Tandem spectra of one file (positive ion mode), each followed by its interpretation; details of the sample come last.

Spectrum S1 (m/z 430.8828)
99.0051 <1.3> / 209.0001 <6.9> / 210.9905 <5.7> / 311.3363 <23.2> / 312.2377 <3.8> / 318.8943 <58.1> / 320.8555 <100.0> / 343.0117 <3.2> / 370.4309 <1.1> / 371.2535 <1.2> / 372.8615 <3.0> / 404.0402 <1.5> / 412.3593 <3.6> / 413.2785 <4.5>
Likely inorganic or metal-containing ion. This scan alone may not settle the call. Eluted at 1557 s.

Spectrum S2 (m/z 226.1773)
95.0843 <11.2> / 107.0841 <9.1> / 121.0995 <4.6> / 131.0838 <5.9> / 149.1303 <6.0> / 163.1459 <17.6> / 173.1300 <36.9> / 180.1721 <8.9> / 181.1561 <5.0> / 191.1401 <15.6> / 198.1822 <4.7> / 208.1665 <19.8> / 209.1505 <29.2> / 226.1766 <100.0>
Losses from the precursor: NH3 to 209.1505, H2O to 208.1665, H2O + NH3 to 191.1401, CH2O2 to 180.1721. Eluted at 1606 s.

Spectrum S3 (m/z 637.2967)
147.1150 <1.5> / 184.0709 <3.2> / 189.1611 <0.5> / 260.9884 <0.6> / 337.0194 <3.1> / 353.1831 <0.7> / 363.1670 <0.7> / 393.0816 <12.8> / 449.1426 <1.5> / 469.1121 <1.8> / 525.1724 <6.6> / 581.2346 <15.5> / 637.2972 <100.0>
Losses from the precursor: C4H8 to 581.2346. Ranked ion formulas (unconfirmed): C34H46NaO10+ (96% of fragment height). Eluted at 1689 s.

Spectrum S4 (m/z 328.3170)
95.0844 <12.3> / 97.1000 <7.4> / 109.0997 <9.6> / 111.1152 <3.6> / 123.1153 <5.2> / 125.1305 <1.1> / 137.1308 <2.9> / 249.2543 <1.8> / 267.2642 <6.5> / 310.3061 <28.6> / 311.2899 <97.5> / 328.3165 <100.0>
Losses from the precursor: NH3 to 311.2899, H2O to 310.3061. Eluted at 1704 s.

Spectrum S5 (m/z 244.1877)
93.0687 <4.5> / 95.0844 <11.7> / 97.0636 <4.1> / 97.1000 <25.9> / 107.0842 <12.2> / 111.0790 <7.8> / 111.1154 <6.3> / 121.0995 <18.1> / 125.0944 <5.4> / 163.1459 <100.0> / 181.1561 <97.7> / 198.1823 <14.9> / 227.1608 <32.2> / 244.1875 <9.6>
Losses from the precursor: NH3 to 227.1608, CH2O2 to 198.1823. Eluted at 1705 s.

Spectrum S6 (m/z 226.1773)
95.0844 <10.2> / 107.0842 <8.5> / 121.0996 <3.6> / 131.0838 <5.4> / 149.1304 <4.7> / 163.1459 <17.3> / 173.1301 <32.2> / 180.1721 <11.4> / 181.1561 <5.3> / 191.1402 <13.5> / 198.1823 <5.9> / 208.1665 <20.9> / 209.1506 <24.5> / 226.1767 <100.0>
Losses from the precursor: NH3 to 209.1506, H2O to 208.1665, H2O + NH3 to 191.1402, CH2O2 to 180.1721. Eluted at 1707 s.

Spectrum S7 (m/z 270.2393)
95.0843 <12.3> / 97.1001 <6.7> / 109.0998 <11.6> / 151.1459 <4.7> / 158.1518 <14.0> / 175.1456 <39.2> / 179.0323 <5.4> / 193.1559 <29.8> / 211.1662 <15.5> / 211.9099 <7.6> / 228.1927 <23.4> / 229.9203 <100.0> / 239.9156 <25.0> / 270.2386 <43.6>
Losses from the precursor: C3H6 to 228.1927, C3H9N to 211.1662. Eluted at 1714 s.

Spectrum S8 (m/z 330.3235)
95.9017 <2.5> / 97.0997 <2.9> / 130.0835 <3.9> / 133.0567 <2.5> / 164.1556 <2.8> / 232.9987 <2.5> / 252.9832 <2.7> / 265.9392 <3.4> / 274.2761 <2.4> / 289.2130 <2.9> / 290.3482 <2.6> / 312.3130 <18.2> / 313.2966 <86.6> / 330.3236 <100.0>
Losses from the precursor: NH3 to 313.2966, H2O to 312.3130. Eluted at 1716 s.

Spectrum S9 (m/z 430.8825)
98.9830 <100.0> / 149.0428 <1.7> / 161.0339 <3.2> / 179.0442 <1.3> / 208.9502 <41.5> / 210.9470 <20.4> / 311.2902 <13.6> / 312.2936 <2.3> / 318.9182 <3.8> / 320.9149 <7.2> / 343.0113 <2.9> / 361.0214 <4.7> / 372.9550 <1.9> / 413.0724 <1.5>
Likely inorganic or metal-containing ion. Eluted at 1769 s.

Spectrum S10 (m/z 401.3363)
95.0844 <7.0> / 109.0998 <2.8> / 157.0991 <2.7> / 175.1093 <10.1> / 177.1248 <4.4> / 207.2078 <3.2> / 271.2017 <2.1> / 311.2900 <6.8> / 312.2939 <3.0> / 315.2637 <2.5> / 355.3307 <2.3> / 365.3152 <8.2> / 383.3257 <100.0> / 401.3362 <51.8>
Losses from the precursor: H2O to 383.3257. Ranked ion formulas (unconfirmed): C22H45N2O4+ (43% of fragment height). Top candidate: [M+H]+ of C22H44N2O4. Under C22H45N2O4+: fragments: 383.3257 C22H43N2O3+, 365.3152 C22H41N2O2+. Eluted at 1774 s.

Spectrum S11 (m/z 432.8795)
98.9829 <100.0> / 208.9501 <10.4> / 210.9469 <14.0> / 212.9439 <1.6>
Likely inorganic or metal-containing ion. Eluted at 1796 s.

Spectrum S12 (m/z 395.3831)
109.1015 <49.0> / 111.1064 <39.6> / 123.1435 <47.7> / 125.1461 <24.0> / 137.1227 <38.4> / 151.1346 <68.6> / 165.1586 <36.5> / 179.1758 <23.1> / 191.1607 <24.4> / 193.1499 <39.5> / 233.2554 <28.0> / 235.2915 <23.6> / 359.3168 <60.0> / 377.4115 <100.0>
By mass alone: 109.1015 C8H13+. Eluted at 1809 s.

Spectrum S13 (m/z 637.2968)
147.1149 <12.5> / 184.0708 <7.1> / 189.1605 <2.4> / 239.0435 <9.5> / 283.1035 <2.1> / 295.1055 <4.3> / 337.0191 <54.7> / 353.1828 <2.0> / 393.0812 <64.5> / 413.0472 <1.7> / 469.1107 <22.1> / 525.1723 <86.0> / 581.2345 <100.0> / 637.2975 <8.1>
Losses from the precursor: C4H8 to 581.2345. Ranked ion formulas (unconfirmed): C31H45N2O12+ (89% of fragment height). Eluted at 1827 s.

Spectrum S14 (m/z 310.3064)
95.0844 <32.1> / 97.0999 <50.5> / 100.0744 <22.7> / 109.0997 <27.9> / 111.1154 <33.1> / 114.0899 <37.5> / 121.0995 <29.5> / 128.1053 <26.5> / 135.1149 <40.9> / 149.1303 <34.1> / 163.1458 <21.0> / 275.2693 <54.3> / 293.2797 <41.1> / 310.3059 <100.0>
Losses from the precursor: NH3 to 293.2797, H2O + NH3 to 275.2693. Eluted at 1835 s.

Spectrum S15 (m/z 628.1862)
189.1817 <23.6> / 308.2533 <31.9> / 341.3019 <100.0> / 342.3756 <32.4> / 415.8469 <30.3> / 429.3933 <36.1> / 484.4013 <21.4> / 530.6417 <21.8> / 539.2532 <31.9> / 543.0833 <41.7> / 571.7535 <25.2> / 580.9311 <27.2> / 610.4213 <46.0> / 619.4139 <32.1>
Ion formula probably C27H34NO16+. This scan alone may not settle the call. Some main peaks are unassigned, so the spectrum may be mixed. Eluted at 1859 s.

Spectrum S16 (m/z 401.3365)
95.0845 <7.9> / 97.0637 <31.1> / 109.0999 <5.8> / 149.0942 <7.3> / 177.1250 <50.9> / 207.2081 <8.0> / 215.1401 <6.1> C10H19N2O3+ (C12H26O lost) / 229.1557 <6.6> C11H21N2O3+ (C11H24O lost) / 257.1867 <9.0> C13H25N2O3+ (C9H20O lost) / 271.2020 <9.6> C14H27N2O3+ (C8H18O lost) / 287.2696 <6.8> C16H35N2O2+ (C6H10O2 lost) / 365.3156 <19.7> C22H41N2O2+ (2 H2O lost) / 383.3261 <100.0> C22H43N2O3+ (H2O lost) / 401.3364 <60.4> C22H45N2O4+ (precursor)
Ion formula probably C22H45N2O4+. This scan alone may not settle the call. Eluted at 1885 s.

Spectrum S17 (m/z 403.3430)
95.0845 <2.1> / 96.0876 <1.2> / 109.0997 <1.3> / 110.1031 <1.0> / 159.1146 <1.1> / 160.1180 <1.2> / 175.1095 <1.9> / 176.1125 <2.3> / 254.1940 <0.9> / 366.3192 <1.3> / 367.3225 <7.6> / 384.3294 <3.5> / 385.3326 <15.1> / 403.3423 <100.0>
Losses from the precursor: H2O to 385.3326, 2 H2O to 367.3225. Ranked ion formulas (unconfirmed): C23H47O5+ (25% of fragment height). Top candidate: [M+H]+ of C23H46O5. Under C23H47O5+: peaks explained: 385.3326 C23H45O4+, 367.3225 C23H43O3+. Eluted at 1910 s.

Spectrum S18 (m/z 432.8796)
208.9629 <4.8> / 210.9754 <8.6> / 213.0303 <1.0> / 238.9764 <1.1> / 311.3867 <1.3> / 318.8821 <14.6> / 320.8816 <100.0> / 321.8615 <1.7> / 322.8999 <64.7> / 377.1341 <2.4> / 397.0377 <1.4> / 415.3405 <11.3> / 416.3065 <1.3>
Likely inorganic or metal-containing ion. This scan alone may not settle the call. Eluted at 1944 s.

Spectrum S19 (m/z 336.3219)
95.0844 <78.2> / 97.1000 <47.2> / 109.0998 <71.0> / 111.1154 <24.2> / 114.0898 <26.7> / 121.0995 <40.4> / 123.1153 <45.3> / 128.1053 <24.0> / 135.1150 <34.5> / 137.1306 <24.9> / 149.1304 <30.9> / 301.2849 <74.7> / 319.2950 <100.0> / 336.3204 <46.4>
Losses from the precursor: NH3 to 319.2950, H2O + NH3 to 301.2849. Eluted at 1945 s.

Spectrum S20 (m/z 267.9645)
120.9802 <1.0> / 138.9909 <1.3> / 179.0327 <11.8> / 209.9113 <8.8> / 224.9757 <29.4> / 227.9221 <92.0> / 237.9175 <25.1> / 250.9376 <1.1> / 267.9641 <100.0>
Likely inorganic or metal-containing ion. Eluted at 1947 s.

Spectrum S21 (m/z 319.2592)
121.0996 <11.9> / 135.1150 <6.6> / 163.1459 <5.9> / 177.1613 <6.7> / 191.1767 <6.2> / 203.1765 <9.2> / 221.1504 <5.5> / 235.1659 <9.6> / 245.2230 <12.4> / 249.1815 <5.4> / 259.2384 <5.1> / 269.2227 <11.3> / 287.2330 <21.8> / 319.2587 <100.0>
Losses from the precursor: CH4O to 287.2330, C2H4O2 to 259.2384. Eluted at 1964 s.

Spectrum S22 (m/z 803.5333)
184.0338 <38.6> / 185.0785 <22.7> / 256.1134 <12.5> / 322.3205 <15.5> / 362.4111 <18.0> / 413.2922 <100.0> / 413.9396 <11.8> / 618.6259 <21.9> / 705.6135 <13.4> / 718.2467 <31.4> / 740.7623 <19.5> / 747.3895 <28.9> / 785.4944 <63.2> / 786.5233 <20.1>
Ion formula probably C45H76N2O8P+. This scan alone may not settle the call. Eluted at 1978 s.

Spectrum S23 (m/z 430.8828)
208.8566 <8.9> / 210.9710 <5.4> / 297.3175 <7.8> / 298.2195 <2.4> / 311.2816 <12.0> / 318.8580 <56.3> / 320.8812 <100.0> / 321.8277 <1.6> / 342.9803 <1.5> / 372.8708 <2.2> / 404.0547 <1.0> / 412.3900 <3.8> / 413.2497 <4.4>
Likely inorganic or metal-containing ion. This scan alone may not settle the call. Eluted at 1995 s.

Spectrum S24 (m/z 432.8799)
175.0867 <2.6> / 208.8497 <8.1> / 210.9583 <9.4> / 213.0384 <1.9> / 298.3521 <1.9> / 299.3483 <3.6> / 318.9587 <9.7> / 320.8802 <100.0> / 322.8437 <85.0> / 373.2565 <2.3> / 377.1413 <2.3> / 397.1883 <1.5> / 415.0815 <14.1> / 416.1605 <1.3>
Likely inorganic or metal-containing ion. This scan alone may not settle the call. Eluted at 2023 s.

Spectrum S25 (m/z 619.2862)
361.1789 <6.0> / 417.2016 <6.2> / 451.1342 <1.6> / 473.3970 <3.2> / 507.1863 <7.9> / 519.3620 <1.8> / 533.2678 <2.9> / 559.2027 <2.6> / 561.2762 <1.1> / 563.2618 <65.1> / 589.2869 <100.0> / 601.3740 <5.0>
Ranked ion formulas (unconfirmed): C31H43N2O11+ (83% of fragment height). Eluted at 2057 s.

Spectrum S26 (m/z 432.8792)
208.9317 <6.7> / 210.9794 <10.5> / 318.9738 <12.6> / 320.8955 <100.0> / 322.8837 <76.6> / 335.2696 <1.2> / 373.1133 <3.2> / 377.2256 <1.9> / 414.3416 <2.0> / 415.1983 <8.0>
Likely inorganic or metal-containing ion. This scan alone may not settle the call. Eluted at 2088 s.

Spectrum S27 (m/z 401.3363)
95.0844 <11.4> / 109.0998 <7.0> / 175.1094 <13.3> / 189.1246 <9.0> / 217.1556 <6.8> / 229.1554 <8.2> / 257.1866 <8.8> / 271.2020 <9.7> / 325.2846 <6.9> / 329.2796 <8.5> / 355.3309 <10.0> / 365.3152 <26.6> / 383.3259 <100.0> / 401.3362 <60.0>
Losses from the precursor: H2O to 383.3259, 2 H2O to 365.3152. Ranked ion formulas (unconfirmed): C22H45N2O4+ (59% of fragment height). Top candidate: [M+H]+ of C22H44N2O4. Under C22H45N2O4+: fragments: 383.3259 C22H43N2O3+, 365.3152 C22H41N2O2+, 355.3309 C21H43N2O2+, 329.2796 C18H37N2O3+, 325.2846 C19H37N2O2+, 271.2020 C14H27N2O3+, 257.1866 C13H25N2O3+, 229.1554 C11H21N2O3+, 217.1556 C10H21N2O3+. Eluted at 2118 s.

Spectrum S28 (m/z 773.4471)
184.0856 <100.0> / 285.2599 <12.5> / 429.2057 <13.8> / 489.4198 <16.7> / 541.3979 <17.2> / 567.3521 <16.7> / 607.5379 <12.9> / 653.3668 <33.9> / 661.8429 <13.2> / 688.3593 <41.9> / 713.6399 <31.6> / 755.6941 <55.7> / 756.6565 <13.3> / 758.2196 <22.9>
Ion formula probably C41H66NaO12+. This scan alone may not settle the call. Eluted at 2123 s.

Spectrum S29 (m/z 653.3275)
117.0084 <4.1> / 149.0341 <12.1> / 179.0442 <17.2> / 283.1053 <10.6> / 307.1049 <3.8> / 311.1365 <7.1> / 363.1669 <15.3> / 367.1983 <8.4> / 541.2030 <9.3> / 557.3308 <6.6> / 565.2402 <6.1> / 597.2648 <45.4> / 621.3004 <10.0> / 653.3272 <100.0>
Losses from the precursor: CH4O to 621.3004, C4H8 to 597.2648. Eluted at 2135 s.

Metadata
Source: Homo sapiens
Acquired on: LTQ Orbitrap Velos
Study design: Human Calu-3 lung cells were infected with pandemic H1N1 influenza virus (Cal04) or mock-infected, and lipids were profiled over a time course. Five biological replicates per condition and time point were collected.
Sample metadata: method: lipidomics LC-MS/MS, positive mode, C18 column, LTQ Orbitrap Velos; strain: Calu-3; treatment: pandemic H1N1 influenza virus (Cal04); extract: MPLEx chloroform/methanol, organic phase (lipids); material: cultured lung cells, lipid extract; time: 7 h
Data set: Human Calu-3 cell lipidome response to H1N1
